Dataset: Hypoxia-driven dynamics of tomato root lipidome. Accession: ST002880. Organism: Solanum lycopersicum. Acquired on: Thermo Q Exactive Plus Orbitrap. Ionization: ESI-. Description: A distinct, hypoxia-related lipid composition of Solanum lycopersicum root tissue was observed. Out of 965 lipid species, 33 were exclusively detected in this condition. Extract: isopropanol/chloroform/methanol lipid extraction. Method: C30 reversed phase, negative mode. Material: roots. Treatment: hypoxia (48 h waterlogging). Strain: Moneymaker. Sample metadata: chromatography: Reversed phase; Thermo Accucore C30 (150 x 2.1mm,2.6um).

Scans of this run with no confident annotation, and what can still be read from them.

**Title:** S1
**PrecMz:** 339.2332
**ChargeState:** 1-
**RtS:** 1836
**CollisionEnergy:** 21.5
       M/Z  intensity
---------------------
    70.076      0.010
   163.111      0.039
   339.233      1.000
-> [M-H]- of C23H32O2; best candidate, uncertain: 2,2`-Methylenebis(6-tert-butyl-p-cresol), Cc1cc(Cc2cc(C)cc(C(C)(C)C)c2O)c(O)c(C(C)(C)C)c1.

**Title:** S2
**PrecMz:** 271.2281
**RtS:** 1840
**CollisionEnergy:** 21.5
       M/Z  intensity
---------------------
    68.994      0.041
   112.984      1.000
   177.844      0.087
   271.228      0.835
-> Ion formula probably C16H31O3-. A better scan would help confirm this. Some main peaks are unassigned, so the spectrum may be mixed. The spectrum may be mixed.

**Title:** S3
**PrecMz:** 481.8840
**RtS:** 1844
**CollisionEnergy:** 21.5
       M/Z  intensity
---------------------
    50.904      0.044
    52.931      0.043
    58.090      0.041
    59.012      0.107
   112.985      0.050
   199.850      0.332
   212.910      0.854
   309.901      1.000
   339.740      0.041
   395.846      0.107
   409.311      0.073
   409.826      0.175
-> Likely inorganic or metal-containing ion. Estimated probability 0.80.

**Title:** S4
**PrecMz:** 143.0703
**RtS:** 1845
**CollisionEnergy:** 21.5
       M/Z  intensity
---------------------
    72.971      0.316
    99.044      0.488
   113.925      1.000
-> Likely inorganic or metal-containing ion. A better scan would help confirm this. Estimated probability 0.78. The spectrum may be mixed.

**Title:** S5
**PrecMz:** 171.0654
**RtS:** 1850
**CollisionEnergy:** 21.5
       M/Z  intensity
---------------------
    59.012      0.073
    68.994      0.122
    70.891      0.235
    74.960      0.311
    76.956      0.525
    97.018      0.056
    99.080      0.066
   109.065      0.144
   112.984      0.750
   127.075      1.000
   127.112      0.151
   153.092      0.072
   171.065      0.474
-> Neutral losses: CO2 to 127.075. The spectrum may be mixed.

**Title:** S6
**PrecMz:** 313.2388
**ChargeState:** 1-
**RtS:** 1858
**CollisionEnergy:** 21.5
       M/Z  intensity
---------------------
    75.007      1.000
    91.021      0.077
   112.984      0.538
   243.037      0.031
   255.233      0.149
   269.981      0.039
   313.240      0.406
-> Likely formula C18H34O4 ([M-H]-, ion C18H33O4-).

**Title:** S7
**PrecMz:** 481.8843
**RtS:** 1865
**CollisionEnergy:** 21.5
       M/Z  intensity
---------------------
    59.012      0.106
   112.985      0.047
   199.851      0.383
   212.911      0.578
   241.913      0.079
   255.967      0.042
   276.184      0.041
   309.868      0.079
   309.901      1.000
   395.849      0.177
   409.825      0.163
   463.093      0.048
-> Likely inorganic or metal-containing ion. Estimated probability 0.80.

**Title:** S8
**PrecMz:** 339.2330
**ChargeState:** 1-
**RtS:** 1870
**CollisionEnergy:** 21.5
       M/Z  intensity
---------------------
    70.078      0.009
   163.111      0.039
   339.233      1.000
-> [M-H]- of C23H32O2; best candidate, uncertain: 2,2`-Methylenebis(6-tert-butyl-p-cresol), Cc1cc(Cc2cc(C)cc(C(C)(C)C)c2O)c(O)c(C(C)(C)C)c1.

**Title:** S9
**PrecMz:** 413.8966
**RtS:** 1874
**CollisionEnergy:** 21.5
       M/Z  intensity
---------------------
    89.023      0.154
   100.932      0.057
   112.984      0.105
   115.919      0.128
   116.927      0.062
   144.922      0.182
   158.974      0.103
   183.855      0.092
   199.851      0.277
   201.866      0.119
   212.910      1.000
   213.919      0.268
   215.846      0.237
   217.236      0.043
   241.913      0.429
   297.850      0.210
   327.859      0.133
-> Likely inorganic or metal-containing ion. Estimated probability 0.80.

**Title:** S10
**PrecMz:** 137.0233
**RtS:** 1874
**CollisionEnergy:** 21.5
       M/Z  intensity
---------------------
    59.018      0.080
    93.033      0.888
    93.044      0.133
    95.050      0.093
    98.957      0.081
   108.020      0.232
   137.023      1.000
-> Neutral losses: CO2 to 93.033.

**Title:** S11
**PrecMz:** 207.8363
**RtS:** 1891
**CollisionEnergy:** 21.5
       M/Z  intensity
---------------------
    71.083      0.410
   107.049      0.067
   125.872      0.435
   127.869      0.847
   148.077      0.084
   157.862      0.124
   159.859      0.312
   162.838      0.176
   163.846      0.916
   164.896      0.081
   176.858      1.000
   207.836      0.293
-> Likely inorganic or metal-containing ion. Estimated probability 0.80. The spectrum may be mixed.

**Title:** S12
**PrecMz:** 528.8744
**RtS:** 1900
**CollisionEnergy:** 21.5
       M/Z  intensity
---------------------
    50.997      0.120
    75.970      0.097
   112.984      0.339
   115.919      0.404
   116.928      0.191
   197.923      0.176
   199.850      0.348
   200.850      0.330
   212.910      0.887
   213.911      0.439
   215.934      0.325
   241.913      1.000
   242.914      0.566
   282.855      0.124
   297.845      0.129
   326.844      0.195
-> Likely inorganic or metal-containing ion. Estimated probability 0.80.

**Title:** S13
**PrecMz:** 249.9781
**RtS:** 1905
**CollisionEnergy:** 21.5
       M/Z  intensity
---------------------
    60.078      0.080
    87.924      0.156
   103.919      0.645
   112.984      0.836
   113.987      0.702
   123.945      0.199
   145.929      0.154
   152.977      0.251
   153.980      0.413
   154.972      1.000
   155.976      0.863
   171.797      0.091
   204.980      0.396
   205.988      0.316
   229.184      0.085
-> Likely inorganic or metal-containing ion. Estimated probability 0.80. The spectrum may be mixed.

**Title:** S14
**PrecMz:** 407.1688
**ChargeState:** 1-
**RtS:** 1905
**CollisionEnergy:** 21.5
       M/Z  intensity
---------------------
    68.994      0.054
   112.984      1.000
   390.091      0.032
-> Composition C19H26F3O6-; not identified further. This ion alone may not settle the call.

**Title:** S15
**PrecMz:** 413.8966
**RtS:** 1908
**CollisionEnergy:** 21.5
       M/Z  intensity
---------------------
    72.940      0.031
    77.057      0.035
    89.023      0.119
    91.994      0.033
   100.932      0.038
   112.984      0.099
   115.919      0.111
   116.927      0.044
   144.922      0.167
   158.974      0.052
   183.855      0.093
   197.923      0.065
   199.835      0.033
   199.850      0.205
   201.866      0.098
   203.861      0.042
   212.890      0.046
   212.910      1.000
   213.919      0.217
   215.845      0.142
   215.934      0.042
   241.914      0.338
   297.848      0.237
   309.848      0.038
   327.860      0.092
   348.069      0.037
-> Likely inorganic or metal-containing ion. Estimated probability 0.80.

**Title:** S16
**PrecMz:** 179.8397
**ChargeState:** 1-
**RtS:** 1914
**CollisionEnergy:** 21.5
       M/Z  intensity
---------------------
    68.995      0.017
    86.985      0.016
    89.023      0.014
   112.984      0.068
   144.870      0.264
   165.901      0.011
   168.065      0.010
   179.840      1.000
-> Likely inorganic or metal-containing ion. Estimated probability 0.80.
